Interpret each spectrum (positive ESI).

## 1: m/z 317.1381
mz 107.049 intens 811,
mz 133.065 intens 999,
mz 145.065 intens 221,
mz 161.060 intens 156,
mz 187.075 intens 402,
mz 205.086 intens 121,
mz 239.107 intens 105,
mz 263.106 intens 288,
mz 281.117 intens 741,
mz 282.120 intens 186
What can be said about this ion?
Likely formula C18H20O5 ([M+H]+, ion C18H21O5+). Estimated probability 0.76. tR 2.8 min.
Annotated peaks: m/z 107.049 C7H7O+ | m/z 133.065 C9H9O+ | m/z 145.065 C10H9O+ | m/z 161.060 C10H9O2+ | m/z 187.075 C12H11O2+ | m/z 205.086 C12H13O3+ | m/z 239.107 C16H15O2+ (loss of C2H6O3) | m/z 263.106 C18H15O2+ (loss of 3 H2O) | m/z 281.117 C18H17O3+ (loss of 2 H2O)

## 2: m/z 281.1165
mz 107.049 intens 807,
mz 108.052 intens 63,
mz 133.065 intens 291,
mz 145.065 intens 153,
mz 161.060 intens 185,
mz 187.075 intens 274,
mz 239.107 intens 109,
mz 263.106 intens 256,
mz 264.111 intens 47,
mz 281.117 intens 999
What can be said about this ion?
Composition C18H17O3+; not identified further. Estimated probability 1.00. tR 2.8 min.
Annotated peaks: m/z 107.049 C7H7O+ | m/z 133.065 C9H9O+ | m/z 145.065 C10H9O+ | m/z 161.060 C10H9O2+ | m/z 187.075 C12H11O2+ (loss of C6H6O) | m/z 239.107 C16H15O2+ (loss of C2H2O) | m/z 263.106 C18H15O2+ (loss of H2O) | m/z 281.117 C18H17O3+ (precursor)
Possible structures (probability): Enterolactone, O=C1OCC(Cc2cccc(O)c2)C1Cc1cccc(O)c1 as [M+H-H2O]+, p=0.24 | O=CC(=Cc1ccc(O)cc1)CC=Cc1ccc(O)cc1 as [M+H]+, p=0.09 | something else, p=0.67

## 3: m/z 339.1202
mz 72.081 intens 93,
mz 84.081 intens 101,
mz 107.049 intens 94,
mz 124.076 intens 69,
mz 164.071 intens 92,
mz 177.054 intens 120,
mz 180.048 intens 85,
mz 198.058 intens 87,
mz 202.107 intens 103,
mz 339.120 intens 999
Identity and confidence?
By mass alone: 84.081 C5H10N+, 72.081 C4H10N+. tR 2.8 min.

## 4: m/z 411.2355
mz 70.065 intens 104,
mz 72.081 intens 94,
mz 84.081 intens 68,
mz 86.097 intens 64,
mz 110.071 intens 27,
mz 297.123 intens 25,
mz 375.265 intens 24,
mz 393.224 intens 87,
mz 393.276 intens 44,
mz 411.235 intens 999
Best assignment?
Ranked ion formulas (unconfirmed): C18H31N6O5+ (83% of fragment height). Mass differences fit H2O to 393.224. By mass alone: 110.071 C5H8N3+, 86.097 C5H12N+, 84.081 C5H10N+, 72.081 C4H10N+, 70.065 C4H8N+. tR 2.8 min.

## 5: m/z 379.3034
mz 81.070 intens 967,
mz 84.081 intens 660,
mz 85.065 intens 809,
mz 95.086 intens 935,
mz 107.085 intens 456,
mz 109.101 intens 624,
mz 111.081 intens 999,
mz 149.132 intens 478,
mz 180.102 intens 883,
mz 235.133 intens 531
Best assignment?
By mass alone: 149.132 C11H17+, 111.081 C7H11O+, 109.101 C8H13+, 107.085 C8H11+, 95.086 C7H11+, 85.065 C5H9O+, 84.081 C5H10N+, 81.070 C6H9+. tR 2.8 min.

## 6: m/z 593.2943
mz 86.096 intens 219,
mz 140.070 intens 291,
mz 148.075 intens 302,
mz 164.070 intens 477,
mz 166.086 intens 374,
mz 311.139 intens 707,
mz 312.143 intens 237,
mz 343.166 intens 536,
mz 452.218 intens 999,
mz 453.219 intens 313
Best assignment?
Likely formula C32H40N4O7 ([M+H]+, ion C32H41N4O7+). A better scan would help confirm this. Estimated probability 0.77. tR 2.8 min.
Annotated peaks: m/z 86.096 C5H12N+ | m/z 140.070 C7H10NO2+ | m/z 148.075 C9H10NO+ | m/z 164.070 C9H10NO2+ | m/z 166.086 C9H12NO2+ | m/z 311.139 C18H19N2O3+ | m/z 343.166 C19H23N2O4+ | m/z 452.218 C25H30N3O5+

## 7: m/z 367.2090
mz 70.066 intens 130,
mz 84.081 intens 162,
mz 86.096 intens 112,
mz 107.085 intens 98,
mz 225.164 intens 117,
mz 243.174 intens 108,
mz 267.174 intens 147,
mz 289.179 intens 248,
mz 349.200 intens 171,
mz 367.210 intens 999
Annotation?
By mass alone: 107.085 C8H11+, 86.096 C5H12N+, 84.081 C5H10N+, 70.066 C4H8N+. tR 2.8 min.

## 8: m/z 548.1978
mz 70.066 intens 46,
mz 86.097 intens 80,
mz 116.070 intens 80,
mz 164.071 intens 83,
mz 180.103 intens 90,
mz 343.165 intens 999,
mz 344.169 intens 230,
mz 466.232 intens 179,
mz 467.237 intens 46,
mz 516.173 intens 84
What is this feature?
By mass alone: 116.070 C5H10NO2+, 86.097 C5H12N+. tR 2.8 min.

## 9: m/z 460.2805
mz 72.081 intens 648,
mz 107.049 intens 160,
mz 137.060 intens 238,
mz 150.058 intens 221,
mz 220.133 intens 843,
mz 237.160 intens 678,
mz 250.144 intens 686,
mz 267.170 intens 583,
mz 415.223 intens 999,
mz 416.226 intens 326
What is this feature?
Mass differences fit C2H7N to 415.223. By mass alone: 72.081 C4H10N+. tR 2.8 min.

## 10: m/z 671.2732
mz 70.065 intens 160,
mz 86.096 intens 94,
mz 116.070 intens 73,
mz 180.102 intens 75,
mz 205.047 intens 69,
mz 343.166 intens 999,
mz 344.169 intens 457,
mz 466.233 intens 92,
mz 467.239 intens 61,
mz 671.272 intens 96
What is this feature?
By mass alone: 116.070 C5H10NO2+, 86.096 C5H12N+, 70.065 C4H8N+. tR 2.8 min.

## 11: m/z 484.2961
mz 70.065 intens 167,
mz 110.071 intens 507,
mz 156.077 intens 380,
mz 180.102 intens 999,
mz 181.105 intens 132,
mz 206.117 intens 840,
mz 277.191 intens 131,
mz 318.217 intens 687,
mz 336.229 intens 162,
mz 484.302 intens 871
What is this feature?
By mass alone: 70.065 C4H8N+. tR 2.8 min.

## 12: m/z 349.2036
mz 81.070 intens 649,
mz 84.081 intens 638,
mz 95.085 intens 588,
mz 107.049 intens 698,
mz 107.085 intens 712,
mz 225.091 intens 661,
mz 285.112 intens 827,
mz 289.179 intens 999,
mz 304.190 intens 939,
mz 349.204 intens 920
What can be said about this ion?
By mass alone: 107.085 C8H11+, 95.085 C7H11+, 84.081 C5H10N+, 81.070 C6H9+. tR 2.8 min.

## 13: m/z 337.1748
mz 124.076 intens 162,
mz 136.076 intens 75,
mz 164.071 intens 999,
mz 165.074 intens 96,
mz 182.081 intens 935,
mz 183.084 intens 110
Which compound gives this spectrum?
Ion formula probably C17H25N2O5+. Another ion of the same compound would help confirm this. Estimated probability 0.63. tR 2.8 min.
Annotated peaks: m/z 124.076 C7H10NO+ | m/z 136.076 C8H10NO+ | m/z 164.071 C9H10NO2+ | m/z 182.081 C9H12NO3+

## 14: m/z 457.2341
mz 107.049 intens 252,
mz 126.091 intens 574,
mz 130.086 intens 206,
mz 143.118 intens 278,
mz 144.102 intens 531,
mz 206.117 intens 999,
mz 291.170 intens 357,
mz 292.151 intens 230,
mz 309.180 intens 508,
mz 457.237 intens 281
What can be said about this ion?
Ion formula probably C25H33N2O6+. Estimated probability 0.50. tR 2.8 min.
Annotated peaks: m/z 107.049 C7H7O+ | m/z 126.091 C7H12NO+ | m/z 130.086 C6H12NO2+ | m/z 143.118 C7H15N2O+ | m/z 144.102 C7H14NO2+ | m/z 206.117 C12H16NO2+ | m/z 291.170 C16H23N2O3+ | m/z 309.180 C16H25N2O4+ | m/z 457.237 C25H33N2O6+ (precursor)
Possible structures for C25H32N2O6 [M+H]+ (probability): O=C(O)CCCN(CCCNC(=O)CCc1ccc(O)cc1)C(=O)CCc1ccc(O)cc1 (in silico), p=0.12 | something else, p=0.88

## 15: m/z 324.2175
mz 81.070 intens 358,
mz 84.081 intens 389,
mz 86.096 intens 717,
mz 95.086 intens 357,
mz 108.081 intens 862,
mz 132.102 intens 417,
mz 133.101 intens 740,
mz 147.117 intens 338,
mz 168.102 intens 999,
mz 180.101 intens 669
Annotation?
Tentatively JA-L-Ile, CCC=CCC1C(=O)CCC1CC(=O)NC(C(=O)O)C(C)CC or a related isomer (C18H29NO4, [M+H]+). A better scan would help confirm this. Estimated probability 0.65. tR 2.8 min.
Annotated peaks: m/z 81.070 C6H9+ | m/z 84.081 C5H10N+ | m/z 86.096 C5H12N+ | m/z 95.086 C7H11+ | m/z 108.081 C7H10N+ | m/z 132.102 C6H14NO2+ | m/z 133.101 C10H13+ | m/z 147.117 C11H15+ | m/z 168.102 C9H14NO2+ | m/z 180.101 C10H14NO2+
Possible structures for C18H29NO4 [M+H]+ (probability): JA-L-Ile, CCC=CCC1C(=O)CCC1CC(=O)NC(C(=O)O)C(C)CC, p=0.30 | CCC=CCC1C(=O)CCC1CC(=O)NC(CC(C)C)C(=O)O, p=0.15 | something else, p=0.55

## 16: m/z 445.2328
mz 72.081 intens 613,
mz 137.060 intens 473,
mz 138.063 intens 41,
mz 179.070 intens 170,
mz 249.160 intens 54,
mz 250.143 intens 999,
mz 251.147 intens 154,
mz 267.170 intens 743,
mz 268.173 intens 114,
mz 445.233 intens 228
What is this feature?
[M+H]+ of C24H32N2O6; best candidate, uncertain: JBIR-94, COc1cc(CCC(=O)NCCCCNC(=O)CCc2ccc(O)c(OC)c2)ccc1O. Likely class: Phenols. Estimated probability 0.70. tR 2.8 min.
Annotated peaks: m/z 72.081 C4H10N+ | m/z 137.060 C8H9O2+ | m/z 179.070 C10H11O3+ | m/z 249.160 C14H21N2O2+ | m/z 250.143 C14H20NO3+ | m/z 267.170 C14H23N2O3+ | m/z 445.233 C24H33N2O6+ (precursor)
Possible structures for C24H32N2O6 [M+H]+ (probability): JBIR-94, COc1cc(CCC(=O)NCCCCNC(=O)CCc2ccc(O)c(OC)c2)ccc1O, p=0.70 | something else, p=0.30

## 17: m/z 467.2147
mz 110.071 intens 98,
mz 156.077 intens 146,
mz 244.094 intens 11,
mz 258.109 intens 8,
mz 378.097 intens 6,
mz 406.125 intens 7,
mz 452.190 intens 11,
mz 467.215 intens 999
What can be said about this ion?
Composition C24H32N2NaO6+; not identified further. Another ion of the same compound would help confirm this. tR 2.9 min.

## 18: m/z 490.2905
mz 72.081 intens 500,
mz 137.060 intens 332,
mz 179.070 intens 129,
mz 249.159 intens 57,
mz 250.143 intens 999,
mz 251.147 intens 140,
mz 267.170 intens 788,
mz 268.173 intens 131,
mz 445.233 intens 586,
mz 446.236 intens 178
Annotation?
Ion formula probably C24H41N3NaO6+. Another ion of the same compound would help confirm this. Estimated probability 0.62. tR 2.9 min.
Annotated peaks: m/z 72.081 C4H10N+ | m/z 137.060 C8H9O2+ | m/z 179.070 C10H11O3+ | m/z 249.159 C14H21N2O2+ | m/z 250.143 C14H20NO3+ | m/z 267.170 C14H23N2O3+ | m/z 445.233 C22H34N2NaO6+ (loss of C2H7N)

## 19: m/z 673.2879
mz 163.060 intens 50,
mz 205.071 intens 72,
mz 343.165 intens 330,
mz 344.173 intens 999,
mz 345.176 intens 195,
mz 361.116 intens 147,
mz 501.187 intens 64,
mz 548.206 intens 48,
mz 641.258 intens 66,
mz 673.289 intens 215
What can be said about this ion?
Ion formula probably C34H42N4NaO9+. A better scan would help confirm this. Estimated probability 0.70. tR 2.9 min.
Annotated peaks: m/z 163.060 C6H11O5+ | m/z 344.173 C20H23N3NaO+ | m/z 641.258 C33H38N4NaO8+ (loss of CH4O) | m/z 673.289 C34H42N4NaO9+ (precursor)

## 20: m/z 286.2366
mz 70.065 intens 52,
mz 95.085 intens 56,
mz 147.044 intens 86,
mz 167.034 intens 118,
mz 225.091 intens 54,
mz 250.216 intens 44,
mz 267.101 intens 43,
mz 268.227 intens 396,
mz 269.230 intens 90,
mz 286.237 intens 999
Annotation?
Ion formula probably C16H32NO3+. Estimated probability 0.55. tR 2.9 min.
Annotated peaks: m/z 70.065 C4H8N+ | m/z 95.085 C7H11+ | m/z 250.216 C16H28NO+ (loss of 2 H2O) | m/z 268.227 C16H30NO2+ (loss of H2O) | m/z 286.237 C16H32NO3+ (precursor)

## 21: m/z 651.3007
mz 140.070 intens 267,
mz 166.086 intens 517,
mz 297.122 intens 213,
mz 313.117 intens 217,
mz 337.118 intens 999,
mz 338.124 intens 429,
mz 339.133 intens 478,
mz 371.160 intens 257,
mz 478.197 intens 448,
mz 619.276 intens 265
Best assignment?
Likely formula C34H42N4O9 ([M+H]+, ion C34H43N4O9+). Estimated probability 0.88. tR 2.9 min.
Annotated peaks: m/z 140.070 C7H10NO2+ | m/z 166.086 C9H12NO2+ | m/z 297.122 C17H17N2O3+ | m/z 313.117 C17H17N2O4+ | m/z 337.118 C19H17N2O4+ | m/z 338.124 C16H20NO7+ | m/z 339.133 C19H19N2O4+ | m/z 371.160 C20H23N2O5+ | m/z 478.197 C26H28N3O6+ | m/z 619.276 C33H39N4O8+ (loss of CH4O)

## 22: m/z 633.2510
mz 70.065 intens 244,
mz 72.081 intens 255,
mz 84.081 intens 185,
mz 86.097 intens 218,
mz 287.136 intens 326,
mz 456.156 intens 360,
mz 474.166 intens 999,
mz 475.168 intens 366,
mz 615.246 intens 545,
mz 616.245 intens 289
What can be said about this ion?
Likely formula C33H36N4O9 ([M+H]+, ion C33H37N4O9+). Estimated probability 0.80. tR 2.9 min.
Annotated peaks: m/z 70.065 C4H8N+ | m/z 72.081 C4H10N+ | m/z 84.081 C5H10N+ | m/z 86.097 C5H12N+ | m/z 456.156 C26H22N3O5+ | m/z 474.166 C26H24N3O6+ | m/z 615.246 C33H35N4O8+ (loss of H2O)

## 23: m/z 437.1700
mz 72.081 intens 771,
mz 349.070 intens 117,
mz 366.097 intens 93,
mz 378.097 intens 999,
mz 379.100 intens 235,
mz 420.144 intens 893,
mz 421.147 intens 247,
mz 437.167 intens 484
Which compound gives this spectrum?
Ion formula probably C24H25N2O6+. Estimated probability 0.82. tR 2.9 min.
Annotated peaks: m/z 72.081 C4H10N+ | m/z 349.070 C20H13O6+ (loss of C4H12N2) | m/z 366.097 C20H16NO6+ (loss of C4H9N) | m/z 378.097 C21H16NO6+ (loss of C3H9N) | m/z 420.144 C24H22NO6+ (loss of NH3) | m/z 437.167 C24H25N2O6+ (precursor)

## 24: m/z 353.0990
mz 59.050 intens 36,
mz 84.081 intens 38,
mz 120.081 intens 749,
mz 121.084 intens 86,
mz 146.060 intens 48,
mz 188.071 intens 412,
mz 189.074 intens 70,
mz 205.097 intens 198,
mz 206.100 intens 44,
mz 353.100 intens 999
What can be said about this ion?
Ranked ion formulas (unconfirmed): C16H21N2O3S2+ (94% of fragment height). By mass alone: 120.081 C8H10N+, 84.081 C5H10N+. tR 2.9 min.

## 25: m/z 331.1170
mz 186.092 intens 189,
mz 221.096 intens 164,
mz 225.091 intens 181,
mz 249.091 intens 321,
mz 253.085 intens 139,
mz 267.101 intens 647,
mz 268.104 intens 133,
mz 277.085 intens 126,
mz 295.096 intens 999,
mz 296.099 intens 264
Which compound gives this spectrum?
Likely formula C18H18O6 ([M+H]+, ion C18H19O6+). Estimated probability 0.88. tR 2.9 min.
Annotated peaks: m/z 221.096 C16H13O+ | m/z 225.091 C15H13O2+ | m/z 249.091 C17H13O2+ (loss of CH6O4) | m/z 253.085 C16H13O3+ (loss of C2H6O3) | m/z 267.101 C17H15O3+ (loss of CH2O2 + H2O) | m/z 277.085 C18H13O3+ (loss of 3 H2O) | m/z 295.096 C18H15O4+ (loss of 2 H2O)
Possible structures for C18H18O6 [M+H]+ (probability): O=C(O)CCc1ccc(O)c(-c2cc(CCC(=O)O)ccc2O)c1, p=0.26 | O=C(O)CCc1ccc(Oc2cc(CCC(=O)O)ccc2O)cc1, p=0.08 | something else, p=0.66

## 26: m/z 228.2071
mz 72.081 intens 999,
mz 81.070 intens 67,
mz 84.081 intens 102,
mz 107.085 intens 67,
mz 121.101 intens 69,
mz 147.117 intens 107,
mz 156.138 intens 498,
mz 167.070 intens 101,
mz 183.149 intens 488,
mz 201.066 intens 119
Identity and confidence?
Ion formula probably C12H26N3O+. Estimated probability 0.58. tR 2.9 min.
Annotated peaks: m/z 72.081 C4H10N+ | m/z 81.070 C6H9+ | m/z 84.081 C5H10N+ | m/z 107.085 C8H11+ | m/z 121.101 C9H13+ | m/z 156.138 C9H18NO+ (loss of C3H8N2) | m/z 183.149 C10H19N2O+ (loss of C2H7N)

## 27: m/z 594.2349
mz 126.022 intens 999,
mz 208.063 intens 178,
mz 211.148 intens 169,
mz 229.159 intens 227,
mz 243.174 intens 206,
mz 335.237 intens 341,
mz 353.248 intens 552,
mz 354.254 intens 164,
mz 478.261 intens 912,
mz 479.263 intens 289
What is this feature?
Not annotated. tR 2.9 min.

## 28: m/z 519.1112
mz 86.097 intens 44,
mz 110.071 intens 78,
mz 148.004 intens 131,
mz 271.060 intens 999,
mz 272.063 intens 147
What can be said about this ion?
Tentatively Malonylgenistin, O=C(O)CC(=O)OCC1OC(Oc2cc(O)c3c(=O)c(-c4ccc(O)cc4)coc3c2)C(O)C(O)C1O or a related isomer (C24H22O13, [M+H]+). A better scan would help confirm this. Estimated probability 0.63. tR 2.9 min.
Annotated peaks: m/z 271.060 C15H11O5+
Possible structures (probability): Malonylgenistin, O=C(O)CC(=O)OCC1OC(Oc2cc(O)c3c(=O)c(-c4ccc(O)cc4)coc3c2)C(O)C(O)C1O as [M+H]+, p=0.08 | Pelargonidin 3-O-(6-O-malonyl-glucoside), O=C(O)CC(=O)OCC1OC(Oc2cc3c(O)cc(O)cc3[o+]c2-c2ccc(O)cc2)C(O)C(O)C1O as [M]+, p=0.04 | something else, p=0.88

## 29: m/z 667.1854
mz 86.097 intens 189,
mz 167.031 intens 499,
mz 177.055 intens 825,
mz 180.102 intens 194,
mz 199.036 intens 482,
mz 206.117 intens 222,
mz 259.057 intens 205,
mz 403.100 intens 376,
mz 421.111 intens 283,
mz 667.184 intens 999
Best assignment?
By mass alone: 86.097 C5H12N+. tR 2.9 min.

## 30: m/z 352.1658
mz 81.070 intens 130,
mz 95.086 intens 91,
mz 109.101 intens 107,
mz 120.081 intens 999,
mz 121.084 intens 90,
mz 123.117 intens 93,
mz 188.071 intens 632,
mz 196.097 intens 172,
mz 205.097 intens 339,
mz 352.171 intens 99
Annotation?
Likely H-phe-trp-oh, NC(Cc1ccccc1)C(=O)NC(Cc1c[nH]c2ccccc12)C(=O)O or a close isomer (C20H21N3O3, [M+H]+). Likely class: Carboxylic acids and derivatives. Estimated probability 0.89. tR 2.9 min.
Annotated peaks: m/z 81.070 C6H9+ | m/z 95.086 C7H11+ | m/z 109.101 C8H13+ | m/z 120.081 C8H10N+ | m/z 123.117 C9H15+ | m/z 188.071 C11H10NO2+ | m/z 196.097 C10H14NO3+ | m/z 205.097 C11H13N2O2+
Possible structures for C20H21N3O3 [M+H]+ (probability): H-phe-trp-oh, NC(Cc1ccccc1)C(=O)NC(Cc1c[nH]c2ccccc12)C(=O)O, p=0.89 | something else, p=0.11

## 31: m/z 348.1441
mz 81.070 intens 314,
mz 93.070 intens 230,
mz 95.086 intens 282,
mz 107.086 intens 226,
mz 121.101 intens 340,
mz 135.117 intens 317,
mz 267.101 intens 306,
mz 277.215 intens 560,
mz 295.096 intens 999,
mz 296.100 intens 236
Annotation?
Likely formula C18H18O6 ([M+NH4]+, ion C18H22NO6+). Estimated probability 0.76. tR 2.9 min.
Annotated peaks: m/z 81.070 C6H9+ | m/z 93.070 C7H9+ | m/z 95.086 C7H11+ | m/z 107.086 C8H11+ | m/z 121.101 C9H13+ | m/z 135.117 C10H15+ | m/z 267.101 C17H15O3+ (loss of CH7NO3) | m/z 295.096 C18H15O4+ (loss of 2 H2O + NH3)

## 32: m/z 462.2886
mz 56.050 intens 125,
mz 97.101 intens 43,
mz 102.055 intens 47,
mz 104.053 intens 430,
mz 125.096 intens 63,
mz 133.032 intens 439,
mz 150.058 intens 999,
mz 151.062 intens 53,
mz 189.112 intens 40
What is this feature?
Ion formula probably C23H44NO6S+. Estimated probability 0.72. tR 3.0 min.
Annotated peaks: m/z 56.050 C3H6N+ | m/z 97.101 C7H13+ | m/z 102.055 C4H8NO2+ | m/z 104.053 C4H10NS+ | m/z 125.096 C8H13O+ | m/z 133.032 C5H9O2S+ | m/z 150.058 C5H12NO2S+ | m/z 189.112 C9H17O4+

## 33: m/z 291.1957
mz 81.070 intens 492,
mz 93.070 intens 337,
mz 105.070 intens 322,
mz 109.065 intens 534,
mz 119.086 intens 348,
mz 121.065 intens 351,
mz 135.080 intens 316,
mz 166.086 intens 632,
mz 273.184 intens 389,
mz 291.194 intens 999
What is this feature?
By mass alone: 119.086 C9H11+, 109.065 C7H9O+, 105.070 C8H9+, 93.070 C7H9+, 81.070 C6H9+. tR 3.0 min.

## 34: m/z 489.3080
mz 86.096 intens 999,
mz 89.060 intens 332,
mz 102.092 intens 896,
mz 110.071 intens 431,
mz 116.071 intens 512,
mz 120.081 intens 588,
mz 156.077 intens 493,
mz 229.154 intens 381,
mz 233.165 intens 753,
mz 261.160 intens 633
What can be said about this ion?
Likely formula C26H40N4O5 ([M+H]+, ion C26H41N4O5+). A better scan would help confirm this. Estimated probability 0.90. tR 3.0 min.
Annotated peaks: m/z 86.096 C5H12N+ | m/z 102.092 C5H12NO+ | m/z 110.071 C5H8N3+ | m/z 116.071 C5H10NO2+ | m/z 120.081 C8H10N+ | m/z 156.077 C6H10N3O2+ | m/z 229.154 C11H21N2O3+ | m/z 233.165 C14H21N2O+ | m/z 261.160 C15H21N2O2+

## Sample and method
Organism: Mus musculus
Instrument: Q Exactive
Preparation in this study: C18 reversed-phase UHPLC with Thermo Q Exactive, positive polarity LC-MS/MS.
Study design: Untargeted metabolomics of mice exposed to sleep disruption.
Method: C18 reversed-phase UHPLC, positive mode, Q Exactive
Treatment: sleep disruption (group not specified)
Strain: C57BL/6N
Dataset: ONR MouseStudy
Accession: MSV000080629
